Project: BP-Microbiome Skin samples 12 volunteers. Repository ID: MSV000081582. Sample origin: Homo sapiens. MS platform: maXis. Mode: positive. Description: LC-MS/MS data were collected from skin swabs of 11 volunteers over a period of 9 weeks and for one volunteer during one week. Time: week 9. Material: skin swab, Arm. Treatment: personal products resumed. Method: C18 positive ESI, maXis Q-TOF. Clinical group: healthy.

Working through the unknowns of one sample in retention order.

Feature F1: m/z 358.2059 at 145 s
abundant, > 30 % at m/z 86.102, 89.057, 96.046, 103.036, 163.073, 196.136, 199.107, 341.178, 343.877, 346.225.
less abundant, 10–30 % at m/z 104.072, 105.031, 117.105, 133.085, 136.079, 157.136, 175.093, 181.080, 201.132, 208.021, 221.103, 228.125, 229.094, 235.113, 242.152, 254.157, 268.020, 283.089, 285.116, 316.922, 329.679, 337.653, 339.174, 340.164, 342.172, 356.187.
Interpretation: Neutral losses: NH3 to 341.178. By mass alone: 104.072 C4H10NO2+, 96.046 C5H6NO+.

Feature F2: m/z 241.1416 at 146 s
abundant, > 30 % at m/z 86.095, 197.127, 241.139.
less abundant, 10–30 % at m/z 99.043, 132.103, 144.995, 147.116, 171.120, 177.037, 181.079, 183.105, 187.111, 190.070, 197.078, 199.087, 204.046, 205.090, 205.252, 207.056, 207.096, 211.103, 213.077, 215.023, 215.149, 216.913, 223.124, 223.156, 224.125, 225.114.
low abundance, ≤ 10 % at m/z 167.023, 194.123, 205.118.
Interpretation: Neutral losses: 3 H2O to 187.111. By mass alone: 132.103 C6H14NO2+, 86.095 C5H12N+. Commonly read as 86.095 (leucine or isoleucine immonium), though other structures fit.

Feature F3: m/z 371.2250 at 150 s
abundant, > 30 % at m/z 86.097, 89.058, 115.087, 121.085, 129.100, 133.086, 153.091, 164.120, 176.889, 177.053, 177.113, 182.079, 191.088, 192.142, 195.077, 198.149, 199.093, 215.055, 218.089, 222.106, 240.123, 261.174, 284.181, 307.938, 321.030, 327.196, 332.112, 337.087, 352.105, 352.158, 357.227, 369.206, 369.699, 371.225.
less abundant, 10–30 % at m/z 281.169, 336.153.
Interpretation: By mass alone: 121.085 C5H13O3+, 115.087 C5H11N2O+, 89.058 C4H9O2+, 86.097 C5H12N+. Commonly read as 89.058 (polyethylene glycol unit), 86.097 (leucine or isoleucine immonium), though other structures fit.

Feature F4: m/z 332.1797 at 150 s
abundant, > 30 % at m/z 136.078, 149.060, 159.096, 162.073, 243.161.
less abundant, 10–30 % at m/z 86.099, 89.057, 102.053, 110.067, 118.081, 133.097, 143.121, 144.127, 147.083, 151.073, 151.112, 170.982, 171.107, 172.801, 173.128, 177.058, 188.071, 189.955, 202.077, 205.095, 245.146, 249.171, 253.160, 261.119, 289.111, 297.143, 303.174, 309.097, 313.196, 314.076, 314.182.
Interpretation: Neutral losses: H2O + NH3 to 297.143. By mass alone: 102.053 C4H8NO2+.

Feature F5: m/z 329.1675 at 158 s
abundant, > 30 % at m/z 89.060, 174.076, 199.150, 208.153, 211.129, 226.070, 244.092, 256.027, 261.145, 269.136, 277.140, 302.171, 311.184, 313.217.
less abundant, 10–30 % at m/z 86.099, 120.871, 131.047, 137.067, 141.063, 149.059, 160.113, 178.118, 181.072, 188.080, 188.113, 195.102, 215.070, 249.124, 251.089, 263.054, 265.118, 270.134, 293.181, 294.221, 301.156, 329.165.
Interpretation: By mass alone: 160.113 C11H14N+, 89.060 C4H9O2+. Commonly read as 89.060 (polyethylene glycol unit), though other structures fit.

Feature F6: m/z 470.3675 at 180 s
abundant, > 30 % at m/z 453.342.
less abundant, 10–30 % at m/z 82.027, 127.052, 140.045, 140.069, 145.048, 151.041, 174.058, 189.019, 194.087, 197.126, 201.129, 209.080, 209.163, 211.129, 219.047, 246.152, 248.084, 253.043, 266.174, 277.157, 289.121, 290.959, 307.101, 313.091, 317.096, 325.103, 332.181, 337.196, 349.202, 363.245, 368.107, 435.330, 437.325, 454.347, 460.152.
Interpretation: Neutral losses: NH3 to 453.342, H2O + NH3 to 435.330.

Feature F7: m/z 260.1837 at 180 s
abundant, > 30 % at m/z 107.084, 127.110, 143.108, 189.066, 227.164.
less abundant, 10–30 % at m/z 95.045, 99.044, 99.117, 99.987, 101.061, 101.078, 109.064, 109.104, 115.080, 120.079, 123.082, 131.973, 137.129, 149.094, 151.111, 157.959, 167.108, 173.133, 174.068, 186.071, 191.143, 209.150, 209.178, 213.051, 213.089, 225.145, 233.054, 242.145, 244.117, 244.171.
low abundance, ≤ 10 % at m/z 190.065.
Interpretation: Ion formula probably C13H26NO4+. This scan alone may not settle the call.

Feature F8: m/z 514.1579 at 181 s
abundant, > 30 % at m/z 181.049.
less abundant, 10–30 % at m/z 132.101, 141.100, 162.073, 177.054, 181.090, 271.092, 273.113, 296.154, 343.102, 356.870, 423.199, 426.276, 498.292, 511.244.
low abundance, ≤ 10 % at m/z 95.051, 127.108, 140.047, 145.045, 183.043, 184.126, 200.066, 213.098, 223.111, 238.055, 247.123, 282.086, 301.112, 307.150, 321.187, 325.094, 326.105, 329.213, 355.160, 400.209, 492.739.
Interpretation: Ion formula probably C22H28NO13+. This scan alone may not settle the call.
Peak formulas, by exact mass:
177.054 = C10H9O3+
181.049 = C9H9O4+
183.043 = C12H7O2+
213.098 = C7H17O7+
223.111 = C16H15O+
238.055 = C7H12NO8+
273.113 = C16H17O4+
301.112 = C10H21O10+
325.094 = C15H17O8+ (C7H11NO5 lost)
326.105 = C11H20NO10+ (C11H8O3 lost)
343.102 = C15H19O9+ (C7H9NO4 lost)

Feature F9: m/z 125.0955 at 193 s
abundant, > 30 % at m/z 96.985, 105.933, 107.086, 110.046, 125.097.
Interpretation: Ion formula probably C8H13O+. Possibly formed in the source.

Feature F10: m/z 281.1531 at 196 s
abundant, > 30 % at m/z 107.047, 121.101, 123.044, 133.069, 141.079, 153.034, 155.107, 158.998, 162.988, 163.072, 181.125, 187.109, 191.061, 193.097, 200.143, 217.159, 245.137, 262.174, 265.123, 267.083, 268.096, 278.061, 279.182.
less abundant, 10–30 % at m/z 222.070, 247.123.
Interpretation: Ion formula probably C19H21O2+. This spectrum alone may not be enough to confirm it. Much of the strong signal is not assigned to this ion.

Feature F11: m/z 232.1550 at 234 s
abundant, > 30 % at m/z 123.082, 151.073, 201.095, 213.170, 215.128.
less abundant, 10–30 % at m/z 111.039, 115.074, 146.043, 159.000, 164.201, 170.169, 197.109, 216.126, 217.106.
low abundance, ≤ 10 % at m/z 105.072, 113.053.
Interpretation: Ion formula probably C11H22NO4+. Much of the strong signal is not assigned to this ion.

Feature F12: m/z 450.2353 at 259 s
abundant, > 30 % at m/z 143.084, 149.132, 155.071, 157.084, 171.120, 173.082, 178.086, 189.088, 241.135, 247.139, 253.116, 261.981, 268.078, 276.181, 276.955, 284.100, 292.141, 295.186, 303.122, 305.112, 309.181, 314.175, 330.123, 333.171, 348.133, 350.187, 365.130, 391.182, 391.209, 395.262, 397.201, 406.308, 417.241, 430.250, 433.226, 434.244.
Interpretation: Ion formula probably C20H36NO10+. This scan alone may not settle the call.

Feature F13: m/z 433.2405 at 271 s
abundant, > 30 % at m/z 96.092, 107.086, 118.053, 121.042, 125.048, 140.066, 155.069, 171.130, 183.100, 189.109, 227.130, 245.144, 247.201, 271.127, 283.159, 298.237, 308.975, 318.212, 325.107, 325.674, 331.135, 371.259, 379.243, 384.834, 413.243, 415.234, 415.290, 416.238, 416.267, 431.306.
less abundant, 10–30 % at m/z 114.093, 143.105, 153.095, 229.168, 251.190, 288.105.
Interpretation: Ion formula probably C21H37O9+. This scan alone may not settle the call. Much of the strong signal is not assigned to this ion.

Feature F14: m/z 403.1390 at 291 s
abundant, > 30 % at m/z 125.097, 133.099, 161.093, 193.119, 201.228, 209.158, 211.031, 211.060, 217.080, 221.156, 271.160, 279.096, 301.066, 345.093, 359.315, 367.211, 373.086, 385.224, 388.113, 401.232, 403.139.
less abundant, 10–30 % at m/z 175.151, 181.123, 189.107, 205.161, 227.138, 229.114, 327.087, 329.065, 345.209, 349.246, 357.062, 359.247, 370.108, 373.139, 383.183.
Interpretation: Composition C21H23O8+; not identified further. This scan alone may not settle the call. Much of the strong signal is not assigned to this ion.

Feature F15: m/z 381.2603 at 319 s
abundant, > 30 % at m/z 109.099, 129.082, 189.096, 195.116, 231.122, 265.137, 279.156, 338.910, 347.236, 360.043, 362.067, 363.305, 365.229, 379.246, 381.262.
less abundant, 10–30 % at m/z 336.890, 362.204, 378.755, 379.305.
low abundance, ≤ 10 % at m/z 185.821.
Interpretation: Ion formula probably C20H38NaO5+. This ion alone may not settle the call.

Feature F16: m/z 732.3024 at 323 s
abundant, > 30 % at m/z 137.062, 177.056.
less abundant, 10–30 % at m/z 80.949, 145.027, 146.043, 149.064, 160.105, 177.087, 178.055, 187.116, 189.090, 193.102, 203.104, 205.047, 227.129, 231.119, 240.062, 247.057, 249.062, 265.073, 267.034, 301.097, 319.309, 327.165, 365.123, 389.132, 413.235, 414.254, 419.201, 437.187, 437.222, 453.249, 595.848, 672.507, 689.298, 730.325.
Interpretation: Ion formula probably C40H46NO12+.
Peak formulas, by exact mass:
189.090 = C12H13O2+
193.102 = C15H13+
227.129 = C12H19O4+
249.062 = C9H13O8+
267.034 = C8H11O10+
327.165 = C13H27O9+
365.123 = C18H21O8+
389.132 = C31H17+
419.201 = C30H27O2+
453.249 = C24H37O8+
689.298 = C39H45O11+ (HNCO lost)
